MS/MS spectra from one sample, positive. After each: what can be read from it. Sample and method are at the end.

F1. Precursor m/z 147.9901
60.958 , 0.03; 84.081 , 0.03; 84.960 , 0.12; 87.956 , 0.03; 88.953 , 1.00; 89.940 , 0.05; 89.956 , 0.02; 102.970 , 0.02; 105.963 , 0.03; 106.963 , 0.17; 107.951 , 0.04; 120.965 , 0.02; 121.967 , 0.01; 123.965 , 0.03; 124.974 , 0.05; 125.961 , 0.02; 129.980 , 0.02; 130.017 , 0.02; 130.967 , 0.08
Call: Reads as inorganic or metal-containing ion. RT 13 s.

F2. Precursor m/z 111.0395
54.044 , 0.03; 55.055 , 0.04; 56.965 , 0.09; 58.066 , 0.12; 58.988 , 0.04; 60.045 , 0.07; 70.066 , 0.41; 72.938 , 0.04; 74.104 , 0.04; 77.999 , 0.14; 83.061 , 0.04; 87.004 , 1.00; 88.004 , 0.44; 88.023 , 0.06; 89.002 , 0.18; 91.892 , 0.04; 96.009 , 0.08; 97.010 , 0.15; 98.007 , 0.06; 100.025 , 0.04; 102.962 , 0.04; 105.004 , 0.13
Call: Fragments with one fitting formula: 60.045 C2H6NO+. RT 322 s.

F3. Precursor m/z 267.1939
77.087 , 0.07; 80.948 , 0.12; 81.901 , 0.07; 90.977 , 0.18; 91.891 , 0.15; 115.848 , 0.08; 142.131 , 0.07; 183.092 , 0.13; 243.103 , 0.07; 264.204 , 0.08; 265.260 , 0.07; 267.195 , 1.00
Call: Ion formula probably C14H28NaO3+. This ion alone may not settle the call. RT 230 s.

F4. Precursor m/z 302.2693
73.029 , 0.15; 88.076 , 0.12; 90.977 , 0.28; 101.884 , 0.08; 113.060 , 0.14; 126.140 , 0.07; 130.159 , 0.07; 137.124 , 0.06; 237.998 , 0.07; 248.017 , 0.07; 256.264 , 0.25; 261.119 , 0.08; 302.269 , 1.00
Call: Ion formula probably C17H36NO3+. RT 266 s.
Annotated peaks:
302.269: precursor
256.264: C16H34NO+ loss of CH2O2
130.159: C8H20N+ loss of C9H16O3
113.060: C6H9O2+ loss of C11H27NO
88.076: C4H10NO+
73.029: C3H5O2+

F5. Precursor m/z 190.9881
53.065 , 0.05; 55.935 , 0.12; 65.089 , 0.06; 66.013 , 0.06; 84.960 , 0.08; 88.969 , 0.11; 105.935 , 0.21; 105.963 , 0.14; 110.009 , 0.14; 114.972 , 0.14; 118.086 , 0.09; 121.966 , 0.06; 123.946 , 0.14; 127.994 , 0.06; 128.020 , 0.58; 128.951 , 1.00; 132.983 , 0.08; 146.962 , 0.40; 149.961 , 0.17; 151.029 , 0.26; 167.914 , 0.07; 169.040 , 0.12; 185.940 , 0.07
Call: Reads as inorganic or metal-containing ion. RT 23 s.

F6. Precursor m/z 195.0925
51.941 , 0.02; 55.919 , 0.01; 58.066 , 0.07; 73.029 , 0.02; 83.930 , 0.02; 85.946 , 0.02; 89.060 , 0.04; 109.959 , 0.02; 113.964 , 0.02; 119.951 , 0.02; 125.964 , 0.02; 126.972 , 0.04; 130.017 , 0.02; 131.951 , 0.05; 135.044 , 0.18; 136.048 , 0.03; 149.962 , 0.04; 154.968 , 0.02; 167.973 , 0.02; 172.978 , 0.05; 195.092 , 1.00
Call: Fragments with one fitting formula: 58.066 C3H8N+. RT 153 s.

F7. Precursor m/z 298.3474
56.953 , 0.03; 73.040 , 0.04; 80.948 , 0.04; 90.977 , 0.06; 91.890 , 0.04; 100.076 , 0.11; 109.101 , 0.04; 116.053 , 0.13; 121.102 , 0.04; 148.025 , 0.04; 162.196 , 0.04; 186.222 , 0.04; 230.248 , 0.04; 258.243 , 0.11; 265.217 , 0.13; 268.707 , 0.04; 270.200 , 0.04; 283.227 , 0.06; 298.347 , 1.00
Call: Ion formula probably C20H44N+. A better scan would help confirm this. RT 326 s.

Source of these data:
Instrument: Q Exactive
This injection: run type: blank
Data set: U19 T1000 Serum Untargeted Metabolomics
Accession: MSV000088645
